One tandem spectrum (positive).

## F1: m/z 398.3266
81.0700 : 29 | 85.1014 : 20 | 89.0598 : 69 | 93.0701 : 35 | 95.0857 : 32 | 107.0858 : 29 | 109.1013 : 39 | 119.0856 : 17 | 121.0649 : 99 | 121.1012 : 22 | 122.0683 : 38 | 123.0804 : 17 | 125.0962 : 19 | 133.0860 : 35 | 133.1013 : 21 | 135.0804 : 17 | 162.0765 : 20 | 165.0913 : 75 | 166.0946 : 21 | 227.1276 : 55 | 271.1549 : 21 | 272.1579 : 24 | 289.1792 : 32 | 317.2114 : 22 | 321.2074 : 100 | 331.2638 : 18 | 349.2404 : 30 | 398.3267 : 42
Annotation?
Composition C23H44NO4+; not identified further. This scan alone may not settle the call. (p = 0.95). Retention 636 s.
Peak formulas, by exact mass: m/z 398.3267 precursor; m/z 331.2638 C22H35O2+ (CH9NO2 lost); m/z 227.1276 C12H19O4+; m/z 165.0913 C10H13O2+; m/z 162.0765 C6H12NO4+; m/z 135.0804 C9H11O+; m/z 133.1013 C10H13+; m/z 125.0962 C8H13O+; m/z 123.0804 C8H11O+; m/z 121.1012 C9H13+; m/z 121.0649 C8H9O+; m/z 119.0856 C9H11+; m/z 109.1013 C8H13+; m/z 107.0858 C8H11+; m/z 95.0857 C7H11+; m/z 93.0701 C7H9+; m/z 85.1014 C6H13+; m/z 81.0700 C6H9+

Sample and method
Source given for the study: Ocean Environmental Samples
Mass spectrometer: Q Exactive
Method: Q Exactive
Dataset: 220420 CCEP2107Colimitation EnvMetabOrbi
